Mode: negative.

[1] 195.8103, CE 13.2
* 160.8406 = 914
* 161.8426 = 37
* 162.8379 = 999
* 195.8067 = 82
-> Reads as inorganic or metal-containing ion. Confidence 0.80. Elutes at 3.8 min.

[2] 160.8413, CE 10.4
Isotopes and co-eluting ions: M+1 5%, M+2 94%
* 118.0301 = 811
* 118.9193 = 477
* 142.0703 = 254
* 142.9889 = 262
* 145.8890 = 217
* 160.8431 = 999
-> Reads as inorganic or metal-containing ion. A better scan would help confirm this. Confidence 0.77. Elutes at 5.7 min.

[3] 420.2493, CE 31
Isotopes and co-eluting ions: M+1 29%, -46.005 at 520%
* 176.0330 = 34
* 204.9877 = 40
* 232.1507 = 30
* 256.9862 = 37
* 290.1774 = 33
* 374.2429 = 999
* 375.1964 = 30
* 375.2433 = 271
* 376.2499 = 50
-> Best ion formula, uncertain: C22H34N3O5-. Class: Benzene and substituted derivatives. A better scan would help confirm this. Confidence 0.81. Elutes at 5.9 min.
Fragment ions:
- 374.2429 C21H32N3O3- loss of CH2O2

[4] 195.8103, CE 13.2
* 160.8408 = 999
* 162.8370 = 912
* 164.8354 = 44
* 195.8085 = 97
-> Reads as inorganic or metal-containing ion. Confidence 0.80. Elutes at 5.5 min.

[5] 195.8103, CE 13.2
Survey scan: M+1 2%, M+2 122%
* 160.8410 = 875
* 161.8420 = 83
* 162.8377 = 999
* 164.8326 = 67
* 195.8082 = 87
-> Reads as inorganic or metal-containing ion. Confidence 0.80. Elutes at 6.8 min.

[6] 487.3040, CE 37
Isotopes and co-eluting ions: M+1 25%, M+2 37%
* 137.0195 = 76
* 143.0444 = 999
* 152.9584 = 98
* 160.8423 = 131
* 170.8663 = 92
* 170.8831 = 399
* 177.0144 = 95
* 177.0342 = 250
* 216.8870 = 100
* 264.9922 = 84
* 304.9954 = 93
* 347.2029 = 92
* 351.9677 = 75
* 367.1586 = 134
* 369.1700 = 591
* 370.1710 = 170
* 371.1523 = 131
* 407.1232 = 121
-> Low-mass fragments fit 143.0444 C5H7N2O3-. Elutes at 6.1 min.

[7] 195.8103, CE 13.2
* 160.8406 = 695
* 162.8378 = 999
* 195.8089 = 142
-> Reads as inorganic or metal-containing ion. Confidence 0.80. Elutes at 4.2 min.

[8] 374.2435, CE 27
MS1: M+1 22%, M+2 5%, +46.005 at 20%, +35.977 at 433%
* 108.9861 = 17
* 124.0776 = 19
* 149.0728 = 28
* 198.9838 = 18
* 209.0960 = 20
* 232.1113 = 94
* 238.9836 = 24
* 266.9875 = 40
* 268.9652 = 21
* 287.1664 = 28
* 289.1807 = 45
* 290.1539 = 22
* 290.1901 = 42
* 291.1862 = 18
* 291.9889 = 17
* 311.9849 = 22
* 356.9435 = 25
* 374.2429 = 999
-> Best ion formula, uncertain: C21H32N3O3-. This ion alone may not settle the call. Elutes at 5.8 min.

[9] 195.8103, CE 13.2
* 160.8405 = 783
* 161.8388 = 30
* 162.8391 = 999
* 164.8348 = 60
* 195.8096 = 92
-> Reads as inorganic or metal-containing ion. Confidence 0.80. Elutes at 5.1 min.

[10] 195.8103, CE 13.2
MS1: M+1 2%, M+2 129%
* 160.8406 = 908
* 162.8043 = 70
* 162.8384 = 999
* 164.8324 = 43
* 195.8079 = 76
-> Reads as inorganic or metal-containing ion. Confidence 0.80. Elutes at 6.3 min.

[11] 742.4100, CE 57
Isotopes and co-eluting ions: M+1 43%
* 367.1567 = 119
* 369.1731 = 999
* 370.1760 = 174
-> Formula candidates: C34H65NO14P- (score 0.56, explains 100%). Elutes at 6.3 min.

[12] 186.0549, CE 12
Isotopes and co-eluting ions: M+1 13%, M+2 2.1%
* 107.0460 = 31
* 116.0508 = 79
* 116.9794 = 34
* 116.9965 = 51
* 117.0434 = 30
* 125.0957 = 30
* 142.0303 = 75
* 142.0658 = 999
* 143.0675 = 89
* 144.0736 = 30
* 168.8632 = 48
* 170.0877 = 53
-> Formula candidates: C11H8NO2- (score 0.75, explains 26%). Top candidate: [M-H]- of C11H9NO2. Neutral losses: CO2 to 142.0658. Low-mass fragments fit 142.0658 C10H8N-. Elutes at 3.1 min.

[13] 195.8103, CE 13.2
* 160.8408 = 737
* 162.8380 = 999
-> Reads as inorganic or metal-containing ion. Confidence 0.80. Elutes at 3.3 min.

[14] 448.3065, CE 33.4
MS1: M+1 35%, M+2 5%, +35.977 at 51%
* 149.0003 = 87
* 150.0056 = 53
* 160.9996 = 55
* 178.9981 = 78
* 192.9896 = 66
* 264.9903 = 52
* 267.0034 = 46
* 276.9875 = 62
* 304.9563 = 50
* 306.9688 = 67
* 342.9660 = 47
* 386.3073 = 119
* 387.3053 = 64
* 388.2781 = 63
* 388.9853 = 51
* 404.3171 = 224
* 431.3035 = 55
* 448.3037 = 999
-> Best ion formula, uncertain: C26H42NO5-. A better scan would help confirm this. Elutes at 7.2 min.

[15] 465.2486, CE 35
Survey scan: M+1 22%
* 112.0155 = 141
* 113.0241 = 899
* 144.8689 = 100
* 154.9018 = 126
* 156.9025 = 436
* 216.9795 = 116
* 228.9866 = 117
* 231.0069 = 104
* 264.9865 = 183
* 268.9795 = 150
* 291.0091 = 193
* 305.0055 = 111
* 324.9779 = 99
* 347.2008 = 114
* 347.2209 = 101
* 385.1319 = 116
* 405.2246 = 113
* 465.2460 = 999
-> Best ion formula, uncertain: C25H37O8-. A better scan would help confirm this. Elutes at 6.2 min.

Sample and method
Sample origin: Homo sapiens
Acquired on: Agilent 6550 QTOF
This injection: material: follicular fluid; clinical group: unexplained infertility; method: RPLC negative mode; sample source: Follicular fluid; fertility status: UI
Study: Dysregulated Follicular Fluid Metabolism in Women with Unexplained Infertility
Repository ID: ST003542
